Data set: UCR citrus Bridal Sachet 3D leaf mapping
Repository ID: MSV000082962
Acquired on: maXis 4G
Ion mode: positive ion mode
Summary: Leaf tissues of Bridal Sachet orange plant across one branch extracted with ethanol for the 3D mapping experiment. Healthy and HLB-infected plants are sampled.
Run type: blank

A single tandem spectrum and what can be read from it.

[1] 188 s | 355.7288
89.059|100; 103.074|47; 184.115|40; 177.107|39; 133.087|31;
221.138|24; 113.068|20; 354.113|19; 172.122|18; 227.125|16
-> Small ions: 89.059 C4H9O2+. Possible markers: 89.059 (polyethylene glycol unit).
